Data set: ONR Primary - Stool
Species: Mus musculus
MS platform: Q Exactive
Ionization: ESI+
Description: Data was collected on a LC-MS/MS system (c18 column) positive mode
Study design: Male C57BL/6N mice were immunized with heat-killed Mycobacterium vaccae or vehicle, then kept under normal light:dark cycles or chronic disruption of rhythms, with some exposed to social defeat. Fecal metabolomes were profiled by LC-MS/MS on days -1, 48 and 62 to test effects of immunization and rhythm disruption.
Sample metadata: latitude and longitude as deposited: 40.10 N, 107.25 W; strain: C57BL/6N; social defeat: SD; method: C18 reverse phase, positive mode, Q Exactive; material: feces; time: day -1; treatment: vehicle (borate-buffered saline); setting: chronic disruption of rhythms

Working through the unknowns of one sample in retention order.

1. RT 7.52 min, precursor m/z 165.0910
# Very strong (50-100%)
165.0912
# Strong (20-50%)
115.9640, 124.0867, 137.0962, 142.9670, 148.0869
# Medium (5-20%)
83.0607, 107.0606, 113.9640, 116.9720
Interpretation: Composition C10H13O2+; not identified further.

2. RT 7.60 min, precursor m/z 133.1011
# Very strong (50-100%)
105.0700 [C8H9+ (loss of C2H4)], 133.1012 [C10H13+ (precursor)]
# Strong (20-50%)
91.0546 [C7H7+ (loss of C3H6)]
# Medium (5-20%)
59.9310, 64.9277, 65.0729, 89.0023, 92.9002
Interpretation: Composition C10H13+; not identified further. A better scan would help confirm this.
Chance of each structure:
  4-tert-Butylphenol, CC(C)(C)c1ccc(O)cc1 as [M+H-H2O]+ 0.16
  Cuminyl alcohol, CC(C)c1ccc(CO)cc1 as [M+H-H2O]+ 0.05
  2-Methyl-1-phenylpropan-2-ol, CC(C)(O)Cc1ccccc1 as [M+H-H2O]+ 0.05
  Dicyclopentadiene, C1=CC2C3C=CC(C3)C2C1 as [M+H]+ 0.04
  something else 0.70

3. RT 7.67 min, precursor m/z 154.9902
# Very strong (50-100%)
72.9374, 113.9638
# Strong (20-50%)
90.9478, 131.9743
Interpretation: Reads as inorganic or metal-containing ion.

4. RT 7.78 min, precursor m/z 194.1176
# Very strong (50-100%)
135.0441 [C8H7O2+ (loss of C3H9N)], 194.1177 [C11H16NO2+ (precursor)]
# Strong (20-50%)
58.0657 [C3H8N+]
# Weak (0-5%)
148.9772
Interpretation: [M]+ of C11H16NO2; best candidate, uncertain: (4-carboxyphenyl)methyl-trimethylazanium, C[N+](C)(C)Cc1ccc(C(=O)O)cc1.
Chance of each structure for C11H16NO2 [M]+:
  (4-carboxyphenyl)methyl-trimethylazanium, C[N+](C)(C)Cc1ccc(C(=O)O)cc1 0.58
  (3-carboxyphenyl)methyl-trimethylazanium, C[N+](C)(C)Cc1cccc(C(=O)O)c1 0.06
  something else 0.36

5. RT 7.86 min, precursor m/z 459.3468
# Very strong (50-100%)
165.0912 [C10H13O2+]
# Medium (5-20%)
81.0698 [C6H9+], 123.1169 [C9H15+], 149.0960 [C10H13O+], 177.0904 [C11H13O2+], 191.1074 [C12H15O2+], 205.1228 [C13H17O2+], 213.9210, 371.0841, 393.9393
Interpretation: Likely formula C29H46O4 ([M+H]+, ion C29H47O4+). Likely class: Prenol lipids.
Chance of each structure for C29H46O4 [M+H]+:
  CC(=CCCC(C)CCCC(C)CCCC1(C)CCc2c(C)c(O)c(C)c(C)c2O1)C(=O)O (in silico) 0.09
  Cc1c(C)c2c(c(C=O)c1O)CCC(C)(C(=O)CCC(C)CCCC(C)CCCC(C)C)O2 0.07
  Cc1c(C)c2c(c(C)c1OCCCCC(=O)O)CCC(C)(C=CCC(C)CCCC(C)C)O2 0.04
  something else 0.80

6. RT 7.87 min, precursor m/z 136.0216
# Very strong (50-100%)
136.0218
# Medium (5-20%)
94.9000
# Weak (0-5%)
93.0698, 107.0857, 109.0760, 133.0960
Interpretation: Best ion formula, uncertain: C7H6NS+.

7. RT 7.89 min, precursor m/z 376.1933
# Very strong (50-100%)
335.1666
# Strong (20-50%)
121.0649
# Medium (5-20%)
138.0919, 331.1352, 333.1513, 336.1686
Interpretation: Ranked ion formulas (unconfirmed): C21H30NO3S+ (71% of fragment height). The first would be C21H29NO3S as [M+H]+. Assuming C21H30NO3S+: fragments: 335.1666 C19H27O3S+, 333.1513 C19H25O3S+, 331.1352 C19H23O3S+, 138.0919 C8H12NO+, 121.0649 C8H9O+.

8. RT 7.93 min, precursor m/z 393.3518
# Very strong (50-100%)
393.3520 [C29H45+ (precursor)]
# Strong (20-50%)
95.0856 [C7H11+], 109.1014 [C8H13+]
# Medium (5-20%)
81.0702 [C6H9+], 107.0855 [C8H11+], 121.1015 [C9H13+], 163.1484 [C12H19+], 177.1641 [C13H21+], 201.1636 [C15H21+], 203.1793 [C15H23+]
Interpretation: Best ion formula, uncertain: C29H45+.

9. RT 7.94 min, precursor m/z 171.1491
# Very strong (50-100%)
72.0446 [C3H6NO+ (loss of C6H13N)], 89.0711 [C3H9N2O+ (loss of C6H10)], 171.1494 [C9H19N2O+ (precursor)]
# Strong (20-50%)
116.9720, 148.9772
# Medium (5-20%)
72.9375, 83.0858 [C6H11+ (loss of C3H8N2O)], 90.9479, 130.9667, 139.9885
Interpretation: [M+H]+ of C9H18N2O; best candidate, uncertain: 3-Cyclohexyl-1,1-dimethylurea, CN(C)C(=O)NC1CCCCC1.
Chance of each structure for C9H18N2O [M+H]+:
  3-Cyclohexyl-1,1-dimethylurea, CN(C)C(=O)NC1CCCCC1 0.58
  something else 0.42

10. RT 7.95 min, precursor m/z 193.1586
# Very strong (50-100%)
135.0442, 175.1481 [C13H19+ (loss of H2O)]
# Strong (20-50%)
119.0859 [C9H11+ (loss of C4H10O)], 193.1586 [C13H21O+ (precursor)]
# Medium (5-20%)
58.0656, 81.0702 [C6H9+], 95.0855 [C7H11+ (loss of C6H10O)], 105.0701 [C8H9+ (loss of C5H12O)], 107.0858 [C8H11+ (loss of C5H10O)], 133.1014 [C10H13+ (loss of C3H8O)]
Interpretation: Likely formula C13H20O ([M+H]+, ion C13H21O+).

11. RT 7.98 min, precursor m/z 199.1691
# Very strong (50-100%)
69.0702 [C5H9+], 74.0967, 83.0857 [C6H11+], 149.1327 [C11H17+ (loss of CH6O2)], 167.1431 [C11H19O+ (loss of CH4O)]
# Strong (20-50%)
81.0701 [C6H9+], 93.0702 [C7H9+], 97.0649 [C6H9O+], 100.0759, 107.0857 [C8H11+ (loss of C4H12O2)]
Interpretation: A weak lead: FA 11:1 methyl ester, C12H22O2, [M+H]+.

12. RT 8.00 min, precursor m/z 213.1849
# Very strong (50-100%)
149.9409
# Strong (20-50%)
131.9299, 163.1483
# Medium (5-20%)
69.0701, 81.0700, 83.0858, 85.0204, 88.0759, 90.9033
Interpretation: Composition C13H25O2+; not identified further. Much of the strong signal is not assigned to this ion.

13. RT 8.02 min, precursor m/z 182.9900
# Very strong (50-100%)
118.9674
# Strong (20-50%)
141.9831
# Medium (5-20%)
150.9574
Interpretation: Reads as inorganic or metal-containing ion.

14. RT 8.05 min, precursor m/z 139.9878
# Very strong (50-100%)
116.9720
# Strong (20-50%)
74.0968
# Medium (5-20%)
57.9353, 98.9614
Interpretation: Reads as inorganic or metal-containing ion.

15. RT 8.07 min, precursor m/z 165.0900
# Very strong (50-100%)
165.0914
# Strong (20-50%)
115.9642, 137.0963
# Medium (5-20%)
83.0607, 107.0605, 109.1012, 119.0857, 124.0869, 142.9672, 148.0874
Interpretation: [M+H]+ of C10H12O2; best candidate, uncertain: Duroquinone, CC1=C(C)C(=O)C(C)=C(C)C1=O.
